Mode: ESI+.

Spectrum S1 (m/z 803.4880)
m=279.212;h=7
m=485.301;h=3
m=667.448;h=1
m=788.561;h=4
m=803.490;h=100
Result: Tentatively COC(=O)C(C)C1OC(CC2CC(OC)C(C)C3(O2)OC(C)(C2CCC(C)(C4OC(C5OC(O)(COC(C)=O)C(C)CC5C)CC4C)O2)CC3C)CCC1C or a related isomer (C43H72O12, [M+Na]+). This ion alone may not settle the call. Confidence 0.51. RT 195 s.
Peak formulas, by exact mass: m/z 803.490 C43H72NaO12+ (precursor) | m/z 279.212 C21H27+

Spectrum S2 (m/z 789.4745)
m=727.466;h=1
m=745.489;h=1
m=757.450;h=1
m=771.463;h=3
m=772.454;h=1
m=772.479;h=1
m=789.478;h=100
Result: C42H70NaO12+; most likely C42H70O12 as [M+Na]+. No structure assigned. Confidence 0.86. RT 200 s.
Ranked candidates for C42H70O12 [M+Na]+: COC1CC(CC2CCC(C)C(C(C)C(=O)O)O2)OC2(OC(C)(C3CCC(C)(C4OC(C5OC(O)(COC(C)=O)C(C)CC5C)CC4C)O3)CC2C)C1C, p=0.12 | COC1CC(C)OC(CCC(C)C(O)C(C)C2OC(=O)C=CC(C)=CC(O)C(OC)CC3C=CCC(CC(OC)C4(CO4)C(OC)CC(OC)C2C)O3)C1, p=0.04 | COC1CC(CC(O)CCC(C)C=C(C)C(=O)O)OC2(OC(C)(C3CCC(C)(C4OC(C5OC(O)(COC(C)=O)C(C)CC5C)CC4C)O3)CC2C)C1C (in silico), p=0.03 | other, p=0.81
Peak formulas, by exact mass: m/z 789.478 C42H70NaO12+ (precursor) | m/z 771.463 C42H68NaO11+ loss of H2O | m/z 757.450 C41H66NaO11+ loss of CH4O | m/z 745.489 C41H70NaO10+ loss of CO2

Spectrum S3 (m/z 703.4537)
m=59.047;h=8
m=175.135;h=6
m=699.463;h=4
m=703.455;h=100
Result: Best ion formula, uncertain: C42H64NaO7+. This scan alone may not settle the call. RT 199 s.

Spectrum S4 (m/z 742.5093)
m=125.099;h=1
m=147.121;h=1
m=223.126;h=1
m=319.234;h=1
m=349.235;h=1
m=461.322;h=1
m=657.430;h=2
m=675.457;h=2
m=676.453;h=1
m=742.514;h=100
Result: Best ion formula, uncertain: C40H72NO11+. Confidence 0.60. RT 193 s.
Peak formulas, by exact mass: m/z 742.514 C40H72NO11+ (precursor) | m/z 657.430 C39H61O8+ loss of CH11NO3 | m/z 461.322 C28H45O5+ | m/z 349.235 C21H33O4+

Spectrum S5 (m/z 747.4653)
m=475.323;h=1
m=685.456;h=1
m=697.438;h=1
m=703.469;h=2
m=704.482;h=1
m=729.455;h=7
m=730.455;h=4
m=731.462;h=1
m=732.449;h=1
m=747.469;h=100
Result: [M+Na]+ of C40H68O11, probably Nigericin, COC1CC(CC2CCC(C)C(C(C)C(=O)O)O2)OC2(OC(C)(C3CCC(C)(C4OC(C5OC(O)(CO)C(C)CC5C)CC4C)O3)CC2C)C1C. Confidence 0.71. RT 189 s.
Ranked candidates for C40H68O11 [M+Na]+: Nigericin, COC1CC(CC2CCC(C)C(C(C)C(=O)O)O2)OC2(OC(C)(C3CCC(C)(C4OC(C5OC(O)(CO)C(C)CC5C)CC4C)O3)CC2C)C1C, p=0.71 | CC1CC(C)C(O)(CO)OC1C1CC(C)C(C2(C)CCC(C3(C)CC(C)C4(OC(CC5CCC(C)C(C(C)C(=O)O)O5)CC(CO)C4C)O3)O2)O1, p=0.03 | other, p=0.26
Peak formulas, by exact mass: m/z 747.469 C40H68NaO11+ (precursor) | m/z 729.455 C40H66NaO10+ loss of H2O | m/z 703.469 C39H68NaO9+ loss of CO2

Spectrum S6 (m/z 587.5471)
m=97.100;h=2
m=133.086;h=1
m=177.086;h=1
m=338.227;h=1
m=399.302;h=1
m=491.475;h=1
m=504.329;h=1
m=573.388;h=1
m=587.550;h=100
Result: Best ion formula, uncertain: C36H72N2NaO2+. This ion alone may not settle the call. RT 178 s.

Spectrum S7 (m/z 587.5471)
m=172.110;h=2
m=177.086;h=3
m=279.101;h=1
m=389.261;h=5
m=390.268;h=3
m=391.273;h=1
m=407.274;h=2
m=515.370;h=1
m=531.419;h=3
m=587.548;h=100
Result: Best ion formula, uncertain: C36H72N2NaO2+. This ion alone may not settle the call. RT 181 s.

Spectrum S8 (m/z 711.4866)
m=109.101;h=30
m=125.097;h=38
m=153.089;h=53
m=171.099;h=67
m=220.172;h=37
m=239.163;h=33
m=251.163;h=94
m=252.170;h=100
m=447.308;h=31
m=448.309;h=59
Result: Fragments with one fitting formula: 109.101 C8H13+. Formula: undetermined. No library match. RT 180 s.

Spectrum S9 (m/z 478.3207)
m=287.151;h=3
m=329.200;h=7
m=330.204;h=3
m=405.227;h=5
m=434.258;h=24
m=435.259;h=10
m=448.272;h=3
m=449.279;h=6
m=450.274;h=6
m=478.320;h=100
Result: C33H40N3+; most likely C33H39N3 as [M+H]+. No structure assigned. Confidence 0.79. RT 188 s.
Ranked candidates: CCN=C1C=CC(=C(c2ccc(N(CC)CC)cc2)c2ccc(N(CC)CC)cc2)c2ccccc21 as [M+H]+, p=0.38 | cascade blue, CCNc1cc(C(=C2C=CC(=[N+](CC)CC)C=C2)c2ccc(N(CC)CC)cc2)cc2ccccc12 as [M]+, p=0.13 | other, p=0.49
Peak formulas, by exact mass: m/z 478.320 C33H40N3+ (precursor) | m/z 448.272 C31H34N3+ loss of C2H6 | m/z 434.258 C30H32N3+ loss of C3H8 | m/z 405.227 C29H29N2+ loss of C4H11N | m/z 329.200 C23H25N2+ loss of C10H15N | m/z 287.151 C20H19N2+ loss of C13H21N

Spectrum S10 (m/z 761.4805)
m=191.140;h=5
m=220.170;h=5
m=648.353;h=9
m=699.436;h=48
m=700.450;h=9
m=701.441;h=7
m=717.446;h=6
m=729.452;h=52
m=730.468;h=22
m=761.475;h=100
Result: Best ion formula, uncertain: C41H70NaO11+. This ion alone may not settle the call. Confidence 0.77. RT 186 s.
Peak formulas, by exact mass: m/z 761.475 C41H70NaO11+ (precursor) | m/z 729.452 C40H66NaO10+ loss of CH4O | m/z 717.446 C39H66NaO10+ loss of C2H4O | m/z 699.436 C39H64NaO9+ loss of C2H6O2 | m/z 191.140 C11H20NaO+

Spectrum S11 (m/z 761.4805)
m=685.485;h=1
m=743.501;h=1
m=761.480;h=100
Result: Best ion formula, uncertain: C41H70NaO11+. This ion alone may not settle the call. RT 186 s.

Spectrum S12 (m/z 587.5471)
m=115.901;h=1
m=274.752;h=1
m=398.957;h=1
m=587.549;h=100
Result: Best ion formula, uncertain: C36H72N2NaO2+. This ion alone may not settle the call. RT 180 s.

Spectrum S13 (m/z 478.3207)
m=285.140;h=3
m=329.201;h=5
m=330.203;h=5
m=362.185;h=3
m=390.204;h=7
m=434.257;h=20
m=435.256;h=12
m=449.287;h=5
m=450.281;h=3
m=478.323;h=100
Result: The ion is C33H40N3+. This scan alone may not settle the call. RT 187 s.

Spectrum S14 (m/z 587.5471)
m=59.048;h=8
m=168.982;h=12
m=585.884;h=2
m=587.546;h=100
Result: Best ion formula, uncertain: C36H72N2NaO2+. This ion alone may not settle the call. RT 183 s.

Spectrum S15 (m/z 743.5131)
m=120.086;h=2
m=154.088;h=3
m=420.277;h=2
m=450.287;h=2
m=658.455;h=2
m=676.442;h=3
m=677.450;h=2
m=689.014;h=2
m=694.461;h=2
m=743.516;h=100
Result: Best ion formula, uncertain: C40H72NO11+. What was isolated is the M+1 isotope of that ion. Confidence 0.63. RT 197 s.

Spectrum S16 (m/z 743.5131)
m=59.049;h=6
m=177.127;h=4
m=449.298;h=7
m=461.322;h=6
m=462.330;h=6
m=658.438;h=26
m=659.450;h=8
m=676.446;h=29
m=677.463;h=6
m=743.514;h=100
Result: Best ion formula, uncertain: C40H72NO11+. What was isolated is the M+1 isotope of that ion. Confidence 0.83. RT 197 s.

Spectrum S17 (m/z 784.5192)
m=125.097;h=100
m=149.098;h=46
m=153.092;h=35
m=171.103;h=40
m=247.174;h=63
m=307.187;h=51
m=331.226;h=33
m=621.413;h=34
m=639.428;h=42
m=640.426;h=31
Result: Best ion formula, uncertain: C42H74NO12+. This scan alone may not settle the call. Confidence 0.80. RT 202 s.
Peak formulas, by exact mass: m/z 640.426 C31H62NO12+ loss of C11H12 | m/z 331.226 C21H31O3+ | m/z 307.187 C18H27O4+ | m/z 171.103 C9H15O3+ | m/z 153.092 C9H13O2+ | m/z 125.097 C8H13O+

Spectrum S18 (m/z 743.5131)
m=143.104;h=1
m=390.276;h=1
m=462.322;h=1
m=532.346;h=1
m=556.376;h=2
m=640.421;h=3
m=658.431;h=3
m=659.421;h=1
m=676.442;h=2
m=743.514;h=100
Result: Best ion formula, uncertain: C40H72NO11+. What was isolated is the M+1 isotope of that ion. Confidence 0.84. RT 194 s.

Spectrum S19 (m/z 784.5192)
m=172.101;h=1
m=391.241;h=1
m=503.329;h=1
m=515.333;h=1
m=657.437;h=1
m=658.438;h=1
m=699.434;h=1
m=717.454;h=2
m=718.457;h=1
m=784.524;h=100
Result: Best ion formula, uncertain: C42H74NO12+. This scan alone may not settle the call. Confidence 0.79. RT 200 s.
Peak formulas, by exact mass: m/z 784.524 C42H74NO12+ (precursor) | m/z 717.454 C41H65O10+ loss of CH9NO2 | m/z 699.434 C37H63O12+ loss of C5H11N | m/z 657.437 C39H61O8+ loss of C3H13NO4 | m/z 391.241 C30H31+

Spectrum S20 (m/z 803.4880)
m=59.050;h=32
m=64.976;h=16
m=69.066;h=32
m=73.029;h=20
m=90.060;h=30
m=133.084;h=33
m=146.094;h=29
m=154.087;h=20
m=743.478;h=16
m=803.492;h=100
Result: Fragments with one fitting formula: 73.029 C3H5O2+, 59.050 C3H7O+. Formula: undetermined. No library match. RT 196 s.

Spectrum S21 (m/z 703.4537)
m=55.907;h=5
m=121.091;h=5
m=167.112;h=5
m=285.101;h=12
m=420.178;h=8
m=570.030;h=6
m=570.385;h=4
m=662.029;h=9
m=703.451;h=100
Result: Best ion formula, uncertain: C42H64NaO7+. This scan alone may not settle the call. RT 200 s.

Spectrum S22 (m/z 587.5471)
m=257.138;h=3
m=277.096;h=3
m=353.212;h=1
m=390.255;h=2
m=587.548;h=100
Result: Best ion formula, uncertain: C36H72N2NaO2+. This ion alone may not settle the call. RT 177 s.

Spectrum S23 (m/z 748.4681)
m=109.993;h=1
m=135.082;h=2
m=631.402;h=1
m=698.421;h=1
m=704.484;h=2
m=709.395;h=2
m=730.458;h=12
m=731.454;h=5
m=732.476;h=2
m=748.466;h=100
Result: Mass differences fit H2O to 730.458, CO2 to 704.484. Formula: undetermined. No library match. RT 195 s.

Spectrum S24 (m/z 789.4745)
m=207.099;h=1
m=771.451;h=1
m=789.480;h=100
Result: The ion is C42H70NaO12+. This scan alone may not settle the call. RT 202 s.

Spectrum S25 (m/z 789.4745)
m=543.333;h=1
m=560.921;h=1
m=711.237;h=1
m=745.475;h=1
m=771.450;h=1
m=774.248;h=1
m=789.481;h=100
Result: The ion is C42H70NaO12+. This scan alone may not settle the call. RT 203 s.

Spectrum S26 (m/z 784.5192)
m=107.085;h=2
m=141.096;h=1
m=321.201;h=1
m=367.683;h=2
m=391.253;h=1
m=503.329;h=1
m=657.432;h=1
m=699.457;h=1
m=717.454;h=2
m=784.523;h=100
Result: Best ion formula, uncertain: C42H74NO12+. This scan alone may not settle the call. Confidence 0.79. RT 202 s.
Peak formulas, by exact mass: m/z 784.523 C42H74NO12+ (precursor) | m/z 717.454 C41H65O10+ loss of CH9NO2 | m/z 657.432 C39H61O8+ loss of C3H13NO4 | m/z 107.085 C8H11+

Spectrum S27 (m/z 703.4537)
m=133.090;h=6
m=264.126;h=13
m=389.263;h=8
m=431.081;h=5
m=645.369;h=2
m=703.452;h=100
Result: Best ion formula, uncertain: C42H64NaO7+. This scan alone may not settle the call. RT 200 s.

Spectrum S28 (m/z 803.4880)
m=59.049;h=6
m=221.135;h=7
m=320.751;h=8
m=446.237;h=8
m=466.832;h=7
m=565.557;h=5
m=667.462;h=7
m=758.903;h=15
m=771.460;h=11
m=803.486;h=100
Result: Best ion formula, uncertain: C43H72NaO12+. This ion alone may not settle the call. RT 195 s.

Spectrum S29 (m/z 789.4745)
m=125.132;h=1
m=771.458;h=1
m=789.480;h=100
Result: C42H70NaO12+; most likely C42H70O12 as [M+Na]+. No structure assigned. This scan alone may not settle the call. Confidence 0.85. RT 199 s.
Ranked candidates for C42H70O12 [M+Na]+: COC1CC(CC2CCC(C)C(C(C)C(=O)O)O2)OC2(OC(C)(C3CCC(C)(C4OC(C5OC(O)(COC(C)=O)C(C)CC5C)CC4C)O3)CC2C)C1C, p=0.12 | COC1CC(C)OC(CCC(C)C(O)C(C)C2OC(=O)C=CC(C)=CC(O)C(OC)CC3C=CCC(CC(OC)C4(CO4)C(OC)CC(OC)C2C)O3)C1, p=0.04 | COC1CC(CC(O)CCC(C)C=C(C)C(=O)O)OC2(OC(C)(C3CCC(C)(C4OC(C5OC(O)(COC(C)=O)C(C)CC5C)CC4C)O3)CC2C)C1C (in silico), p=0.03 | other, p=0.81
Peak formulas, by exact mass: m/z 789.480 C42H70NaO12+ (precursor) | m/z 771.458 C42H68NaO11+ loss of H2O | m/z 125.132 C9H17+

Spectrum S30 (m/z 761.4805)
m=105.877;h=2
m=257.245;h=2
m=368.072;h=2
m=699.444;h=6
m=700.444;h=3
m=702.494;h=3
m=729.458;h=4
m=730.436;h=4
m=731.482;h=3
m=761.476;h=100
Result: The ion is C41H70NaO11+. This ion alone may not settle the call. RT 186 s.

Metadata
Organism: Antarctic bacteria
MS platform: Agilent QTOF
Data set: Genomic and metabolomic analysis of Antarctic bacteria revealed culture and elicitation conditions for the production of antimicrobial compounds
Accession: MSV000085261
